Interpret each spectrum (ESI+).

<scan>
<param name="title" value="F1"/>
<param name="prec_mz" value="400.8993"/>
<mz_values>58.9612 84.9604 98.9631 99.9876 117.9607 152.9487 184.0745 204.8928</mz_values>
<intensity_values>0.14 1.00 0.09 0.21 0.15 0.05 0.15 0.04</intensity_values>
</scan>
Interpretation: Likely inorganic or metal-containing ion.

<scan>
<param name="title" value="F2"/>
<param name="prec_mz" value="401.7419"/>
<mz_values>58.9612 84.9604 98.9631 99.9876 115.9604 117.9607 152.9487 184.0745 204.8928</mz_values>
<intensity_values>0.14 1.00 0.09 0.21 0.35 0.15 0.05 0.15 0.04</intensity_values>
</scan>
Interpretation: Likely inorganic or metal-containing ion.

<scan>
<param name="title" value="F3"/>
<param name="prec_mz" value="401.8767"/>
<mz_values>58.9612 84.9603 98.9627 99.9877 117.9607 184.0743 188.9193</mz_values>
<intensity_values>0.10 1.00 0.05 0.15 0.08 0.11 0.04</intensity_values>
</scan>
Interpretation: Likely inorganic or metal-containing ion.

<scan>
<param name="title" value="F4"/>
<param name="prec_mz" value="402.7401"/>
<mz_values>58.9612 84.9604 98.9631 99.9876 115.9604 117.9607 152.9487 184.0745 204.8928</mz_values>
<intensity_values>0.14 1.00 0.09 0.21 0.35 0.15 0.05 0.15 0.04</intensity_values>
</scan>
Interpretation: Likely inorganic or metal-containing ion.

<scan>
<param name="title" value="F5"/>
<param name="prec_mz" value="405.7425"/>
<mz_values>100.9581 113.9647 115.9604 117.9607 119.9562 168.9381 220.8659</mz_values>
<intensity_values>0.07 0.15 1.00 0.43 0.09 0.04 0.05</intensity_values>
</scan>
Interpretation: Likely inorganic or metal-containing ion.

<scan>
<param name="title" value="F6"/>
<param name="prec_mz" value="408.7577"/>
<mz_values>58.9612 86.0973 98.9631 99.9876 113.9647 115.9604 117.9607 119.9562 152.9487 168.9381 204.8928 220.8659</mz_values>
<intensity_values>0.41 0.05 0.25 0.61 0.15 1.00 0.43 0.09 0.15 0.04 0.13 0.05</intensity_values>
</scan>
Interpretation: Likely inorganic or metal-containing ion.

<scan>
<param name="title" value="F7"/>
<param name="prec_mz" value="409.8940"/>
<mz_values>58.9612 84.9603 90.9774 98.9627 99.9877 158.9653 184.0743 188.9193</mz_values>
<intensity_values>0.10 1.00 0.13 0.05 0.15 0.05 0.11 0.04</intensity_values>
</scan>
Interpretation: Likely inorganic or metal-containing ion.

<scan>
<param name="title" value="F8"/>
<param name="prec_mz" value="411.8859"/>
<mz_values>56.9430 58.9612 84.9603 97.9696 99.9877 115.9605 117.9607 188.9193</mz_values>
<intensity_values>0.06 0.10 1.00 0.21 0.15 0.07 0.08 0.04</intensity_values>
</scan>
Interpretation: Likely inorganic or metal-containing ion.

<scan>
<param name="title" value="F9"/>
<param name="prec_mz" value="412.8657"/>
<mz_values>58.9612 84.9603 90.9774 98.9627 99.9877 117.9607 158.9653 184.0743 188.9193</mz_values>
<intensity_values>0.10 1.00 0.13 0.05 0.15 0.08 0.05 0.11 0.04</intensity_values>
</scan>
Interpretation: Likely inorganic or metal-containing ion.

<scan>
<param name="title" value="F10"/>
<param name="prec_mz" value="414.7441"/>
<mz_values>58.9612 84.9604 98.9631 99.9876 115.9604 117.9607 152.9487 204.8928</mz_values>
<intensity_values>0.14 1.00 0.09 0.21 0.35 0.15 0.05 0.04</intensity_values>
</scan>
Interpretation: Likely inorganic or metal-containing ion.

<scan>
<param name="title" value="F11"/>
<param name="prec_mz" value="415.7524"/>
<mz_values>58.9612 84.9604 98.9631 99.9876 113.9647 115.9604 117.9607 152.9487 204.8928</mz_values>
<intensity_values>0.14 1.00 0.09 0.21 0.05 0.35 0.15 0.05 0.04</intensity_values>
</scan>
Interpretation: Likely inorganic or metal-containing ion.

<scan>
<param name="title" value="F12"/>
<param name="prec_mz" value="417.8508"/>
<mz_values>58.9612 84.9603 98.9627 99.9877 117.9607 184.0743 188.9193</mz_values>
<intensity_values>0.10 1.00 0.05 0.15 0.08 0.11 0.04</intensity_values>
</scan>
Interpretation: Likely inorganic or metal-containing ion.

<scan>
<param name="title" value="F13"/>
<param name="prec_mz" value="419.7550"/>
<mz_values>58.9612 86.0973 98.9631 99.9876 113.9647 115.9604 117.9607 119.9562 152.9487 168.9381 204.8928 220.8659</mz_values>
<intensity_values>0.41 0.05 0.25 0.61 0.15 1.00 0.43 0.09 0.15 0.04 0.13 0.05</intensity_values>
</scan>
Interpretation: Likely inorganic or metal-containing ion.

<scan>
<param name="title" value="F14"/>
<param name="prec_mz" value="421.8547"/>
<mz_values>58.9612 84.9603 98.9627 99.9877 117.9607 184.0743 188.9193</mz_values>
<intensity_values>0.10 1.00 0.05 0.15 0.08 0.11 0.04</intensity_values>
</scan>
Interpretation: Likely inorganic or metal-containing ion.

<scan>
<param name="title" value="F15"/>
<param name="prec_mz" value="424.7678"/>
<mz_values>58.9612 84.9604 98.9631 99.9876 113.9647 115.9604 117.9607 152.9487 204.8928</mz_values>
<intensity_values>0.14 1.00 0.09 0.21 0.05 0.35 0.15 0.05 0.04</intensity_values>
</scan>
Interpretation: Likely inorganic or metal-containing ion.
